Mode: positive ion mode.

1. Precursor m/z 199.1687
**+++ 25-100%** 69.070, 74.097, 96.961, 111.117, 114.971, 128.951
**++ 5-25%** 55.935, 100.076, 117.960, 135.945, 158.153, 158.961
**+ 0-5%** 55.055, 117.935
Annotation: Ion formula C12H23O2+; adduct and structure open. Much of the strong signal is not assigned to this ion. Eluted at 558 s.

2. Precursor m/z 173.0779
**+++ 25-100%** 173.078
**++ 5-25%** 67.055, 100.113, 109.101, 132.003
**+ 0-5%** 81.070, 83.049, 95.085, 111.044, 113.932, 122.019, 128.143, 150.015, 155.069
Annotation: Best ion formula, uncertain: C6H14NaO4+. Eluted at 559 s.

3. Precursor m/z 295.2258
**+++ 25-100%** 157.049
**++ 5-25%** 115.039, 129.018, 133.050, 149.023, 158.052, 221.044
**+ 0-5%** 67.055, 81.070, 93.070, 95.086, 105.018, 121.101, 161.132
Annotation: Ion formula C18H31O3+; adduct and structure open. This scan alone may not settle the call. Much of the strong signal is not assigned to this ion. Eluted at 561 s.

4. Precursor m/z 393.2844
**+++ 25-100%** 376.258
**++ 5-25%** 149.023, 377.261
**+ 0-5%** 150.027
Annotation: Best ion formula, uncertain: C21H37N4O3+. Eluted at 563 s.
Peaks: 376.258 = C21H34N3O3+ | 149.023 = C8H5O3+
Candidates for C21H33N3O3 [M+NH4]+, with the chance of each: CC(C)(C)C(=O)Nc1cc(NC(=O)C(C)(C)C)cc(NC(=O)C(C)(C)C)c1 0.25 | other 0.75

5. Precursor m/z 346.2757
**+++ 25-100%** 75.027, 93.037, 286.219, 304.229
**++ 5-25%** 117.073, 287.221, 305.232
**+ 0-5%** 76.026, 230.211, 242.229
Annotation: Mass differences fit C3H6 to 304.229. Ranked ion formulas (unconfirmed): C19H40NO2S+ (82% of fragment height). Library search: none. Eluted at 563 s.

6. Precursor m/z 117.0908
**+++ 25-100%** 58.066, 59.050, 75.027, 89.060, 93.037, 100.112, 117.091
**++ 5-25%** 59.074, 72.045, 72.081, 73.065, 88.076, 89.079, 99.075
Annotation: Best ion formula, uncertain: C6H13O2+. Eluted at 564 s.

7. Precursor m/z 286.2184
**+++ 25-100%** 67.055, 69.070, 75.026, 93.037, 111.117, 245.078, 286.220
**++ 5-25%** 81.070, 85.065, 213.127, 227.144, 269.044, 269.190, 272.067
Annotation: Ranked ion formulas (unconfirmed): C16H32NOS+ (51% of fragment height). If right, neutral C16H31NOS, [M+H]+. If C16H32NOS+: fragments: 111.117 C8H15+, 93.037 C3H9OS+, 85.065 C5H9O+, 81.070 C6H9+, 75.026 C3H7S+, 69.070 C5H9+, 67.055 C5H7+. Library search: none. Eluted at 564 s.

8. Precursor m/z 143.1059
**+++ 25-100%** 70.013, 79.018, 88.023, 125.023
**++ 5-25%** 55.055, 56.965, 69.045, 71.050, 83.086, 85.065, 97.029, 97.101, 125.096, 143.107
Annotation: Likely formula C8H14O2 ([M+H]+, ion C8H15O2+). Much of the strong signal is not assigned to this ion. Eluted at 566 s.

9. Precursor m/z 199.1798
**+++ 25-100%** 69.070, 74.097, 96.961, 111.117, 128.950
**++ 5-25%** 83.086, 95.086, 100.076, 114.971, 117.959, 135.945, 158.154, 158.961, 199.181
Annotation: Best ion formula, uncertain: C11H23N2O+. This ion alone may not settle the call. Eluted at 568 s.
Peaks: 199.181 = C11H23N2O+ (precursor) | 158.154 = C9H20NO+ | 111.117 = C8H15+ | 100.076 = C5H10NO+ | 95.086 = C7H11+ | 83.086 = C6H11+ | 74.097 = C4H12N+ | 69.070 = C5H9+

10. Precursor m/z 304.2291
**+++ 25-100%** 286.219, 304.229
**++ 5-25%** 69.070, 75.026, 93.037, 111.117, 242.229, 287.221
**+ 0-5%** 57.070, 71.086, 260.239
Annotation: Mass differences fit H2O to 286.219. Ranked ion formulas (unconfirmed): C16H34NO2S+ (76% of fragment height). If right, neutral C16H33NO2S, [M+H]+. If C16H34NO2S+: main product ions: 286.219 C16H32NOS+, 111.117 C8H15+, 93.037 C3H9OS+, 75.026 C3H7S+, 69.070 C5H9+. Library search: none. Eluted at 569 s.

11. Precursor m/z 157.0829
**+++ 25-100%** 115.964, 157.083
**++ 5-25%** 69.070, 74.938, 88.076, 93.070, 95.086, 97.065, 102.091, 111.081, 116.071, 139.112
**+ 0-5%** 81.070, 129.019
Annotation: Best ion formula, uncertain: C6H14NaO3+. This ion alone may not settle the call. Much of the strong signal is not assigned to this ion. Eluted at 569 s.

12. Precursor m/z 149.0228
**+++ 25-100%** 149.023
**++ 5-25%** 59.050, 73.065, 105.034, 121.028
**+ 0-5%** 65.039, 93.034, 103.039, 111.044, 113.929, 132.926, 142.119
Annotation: Ion formula C8H5O3+; adduct and structure open. Eluted at 570 s.

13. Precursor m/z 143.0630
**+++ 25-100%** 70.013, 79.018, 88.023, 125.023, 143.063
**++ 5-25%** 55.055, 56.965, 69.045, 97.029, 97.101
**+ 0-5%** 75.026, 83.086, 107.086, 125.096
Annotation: Best ion formula, uncertain: C6H11N2S+. The call may need more than this one scan. Much of the strong signal is not assigned to this ion. Eluted at 570 s.

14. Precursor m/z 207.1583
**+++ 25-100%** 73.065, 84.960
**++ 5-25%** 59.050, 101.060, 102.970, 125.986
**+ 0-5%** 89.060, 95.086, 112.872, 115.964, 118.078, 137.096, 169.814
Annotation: Likely formula C10H22O4 ([M+H]+, ion C10H23O4+). Likely class: Organooxygen compounds. This scan alone may not settle the call. Eluted at 572 s.
Peaks: 101.060 = C5H9O2+ | 73.065 = C4H9O+ | 59.050 = C3H7O+
Candidates for C10H22O4 [M+H]+, with the chance of each: COCC(C)OCC(C)OCC(C)O 0.39 | 2-[2-(2-methoxypropoxy)propoxy]propan-1-ol, COC(C)COC(C)COC(C)CO 0.09 | 2-[1-(1-methoxypropan-2-yloxy)propan-2-yloxy]propan-1-ol, COCC(C)OCC(C)OC(C)CO 0.03 | 1-[1-(2-methoxypropoxy)propan-2-yloxy]propan-2-ol, COC(C)COCC(C)OCC(C)O 0.03 | other 0.46

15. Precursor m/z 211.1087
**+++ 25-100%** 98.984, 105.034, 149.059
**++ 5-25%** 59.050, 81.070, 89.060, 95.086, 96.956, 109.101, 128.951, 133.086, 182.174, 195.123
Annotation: Likely formula C8H19O4P ([M+H]+, ion C8H20O4P+). Eluted at 572 s.

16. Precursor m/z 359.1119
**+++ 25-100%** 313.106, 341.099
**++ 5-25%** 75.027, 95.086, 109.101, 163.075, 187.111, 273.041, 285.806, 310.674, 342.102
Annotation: Likely formula C19H18O7 ([M+H]+, ion C19H19O7+). Eluted at 573 s.

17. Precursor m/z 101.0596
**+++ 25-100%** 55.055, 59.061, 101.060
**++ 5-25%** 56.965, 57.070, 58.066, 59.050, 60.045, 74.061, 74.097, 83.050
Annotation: Ion formula C5H9O2+; adduct and structure open. May be an in-source fragment. Much of the strong signal is not assigned to this ion. Eluted at 573 s.

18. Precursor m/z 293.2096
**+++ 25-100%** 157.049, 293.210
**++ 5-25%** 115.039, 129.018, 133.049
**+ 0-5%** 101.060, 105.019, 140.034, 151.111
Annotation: Ion formula C18H29O3+; adduct and structure open. This scan alone may not settle the call. Much of the strong signal is not assigned to this ion. Eluted at 573 s.

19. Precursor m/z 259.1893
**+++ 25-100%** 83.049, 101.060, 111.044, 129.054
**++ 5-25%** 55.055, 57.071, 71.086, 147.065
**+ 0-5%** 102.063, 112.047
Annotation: [M+H]+ of C14H26O4; probably Mono(2-ethylhexyl) adipate, CCCCC(CC)COC(=O)CCCCC(=O)O or a near isomer. Likely class: Fatty Acyls. Eluted at 574 s.
Peaks: 147.065 = C6H11O4+ | 129.054 = C6H9O3+ | 111.044 = C6H7O2+ | 101.060 = C5H9O2+ | 83.049 = C5H7O+ | 71.086 = C5H11+ | 57.071 = C4H9+ | 55.055 = C4H7+
Candidates for C14H26O4 [M+H]+, with the chance of each: Mono(2-ethylhexyl) adipate, CCCCC(CC)COC(=O)CCCCC(=O)O 0.40 | Diisobutyl adipate, CC(C)COC(=O)CCCCC(=O)OCC(C)C 0.04 | other 0.56

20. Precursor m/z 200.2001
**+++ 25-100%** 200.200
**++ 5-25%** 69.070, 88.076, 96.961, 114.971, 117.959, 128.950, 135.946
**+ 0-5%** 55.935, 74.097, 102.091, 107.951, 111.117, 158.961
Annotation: Likely formula C12H25NO ([M+H]+, ion C12H26NO+). Eluted at 576 s.

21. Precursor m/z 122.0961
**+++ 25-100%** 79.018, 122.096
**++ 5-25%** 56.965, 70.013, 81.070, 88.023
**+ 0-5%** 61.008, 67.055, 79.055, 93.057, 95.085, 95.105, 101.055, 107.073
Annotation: Ion formula C8H12N+; adduct and structure open. This scan alone may not settle the call. Eluted at 577 s.

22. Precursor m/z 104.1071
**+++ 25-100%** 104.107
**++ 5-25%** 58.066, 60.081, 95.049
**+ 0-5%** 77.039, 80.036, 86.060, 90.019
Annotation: Likely Choline, C[N+](C)(C)CCO (C5H14NO, [M]+). Likely class: Organonitrogen compounds. Eluted at 577 s.
Peaks: 104.107 = C5H14NO+ (precursor) | 60.081 = C3H10N+ protonated trimethylamine | 58.066 = C3H8N+ dimethyliminium
Candidates for C5H14NO [M]+, with the chance of each: Choline, C[N+](C)(C)CCO 0.85 | other 0.15

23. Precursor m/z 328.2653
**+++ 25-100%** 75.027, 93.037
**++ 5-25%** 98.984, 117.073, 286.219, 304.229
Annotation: Ranked ion formulas (unconfirmed): C19H38NOS+ (64% of fragment height). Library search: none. Eluted at 577 s.

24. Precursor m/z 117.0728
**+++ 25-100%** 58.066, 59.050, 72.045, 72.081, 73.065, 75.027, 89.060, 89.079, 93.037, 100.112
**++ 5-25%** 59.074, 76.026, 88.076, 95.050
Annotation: Mass differences fit CO to 89.079, C3H6 to 75.027. No formula scored well. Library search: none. Eluted at 577 s.

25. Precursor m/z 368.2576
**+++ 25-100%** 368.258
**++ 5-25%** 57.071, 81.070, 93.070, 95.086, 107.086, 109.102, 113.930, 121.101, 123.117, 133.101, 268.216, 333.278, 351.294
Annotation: Best ion formula, uncertain: C24H34NO2+. Eluted at 578 s.
Peaks: 368.258 = C24H34NO2+ (precursor) | 133.101 = C10H13+ | 123.117 = C9H15+ | 121.101 = C9H13+ | 109.102 = C8H13+ | 107.086 = C8H11+ | 95.086 = C7H11+ | 93.070 = C7H9+ | 81.070 = C6H9+ | 57.071 = C4H9+
Candidates for C24H33NO2 [M+H]+, with the chance of each: CC12CCCCC1CCC1C2CCC2(CC#N)C(C3=CC(=O)OC3)CCC12 0.08 | CC12CCCCC1CCC1C2CCC2(C)C(C3=C(C#N)C(=O)OC3)CCC12 0.04 | other 0.88

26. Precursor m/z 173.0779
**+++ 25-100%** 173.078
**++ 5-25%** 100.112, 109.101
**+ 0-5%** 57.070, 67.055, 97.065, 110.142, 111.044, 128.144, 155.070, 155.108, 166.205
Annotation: Best ion formula, uncertain: C6H14NaO4+. This scan alone may not settle the call. Eluted at 580 s.

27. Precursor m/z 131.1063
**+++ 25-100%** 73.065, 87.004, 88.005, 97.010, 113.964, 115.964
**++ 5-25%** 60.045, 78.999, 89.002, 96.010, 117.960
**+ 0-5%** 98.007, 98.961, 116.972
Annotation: Likely formula C7H14O2 ([M+H]+, ion C7H15O2+). Much of the strong signal is not assigned to this ion. Eluted at 580 s.

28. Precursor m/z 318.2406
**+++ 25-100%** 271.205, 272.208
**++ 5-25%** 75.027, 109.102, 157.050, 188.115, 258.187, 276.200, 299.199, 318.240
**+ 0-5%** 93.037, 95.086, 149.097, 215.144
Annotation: Ion formula C20H32NO2+; adduct and structure open. This scan alone may not settle the call. Eluted at 581 s.
Peaks: 318.240 = C20H32NO2+ (precursor) | 271.205 = C19H27O+ | 215.144 = C15H19O+ | 149.097 = C10H13O+ | 109.102 = C8H13+ | 95.086 = C7H11+
Candidates for C20H28O2 [M+NH4]+, with the chance of each: dehydroabietic acid, CC(C)c1ccc2c(c1)CCC1C(C)(C(=O)O)CCCC21C 0.18 | other 0.82

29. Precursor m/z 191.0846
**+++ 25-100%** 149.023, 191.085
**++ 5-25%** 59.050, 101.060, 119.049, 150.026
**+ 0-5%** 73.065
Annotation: By mass alone: 101.060 C5H9O2+, 73.065 C4H9O+, 59.050 C3H7O+. No formula scored well. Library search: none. Eluted at 584 s.

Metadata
The study covers: Bacteria, Fungi
Mass spectrometer: Q Exactive Plus
Preparation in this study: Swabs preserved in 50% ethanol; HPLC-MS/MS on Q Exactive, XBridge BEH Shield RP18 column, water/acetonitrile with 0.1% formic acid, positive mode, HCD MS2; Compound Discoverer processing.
This injection: material: building material coupon swab; setting: high humidity chamber (94% relative humidity)
Title: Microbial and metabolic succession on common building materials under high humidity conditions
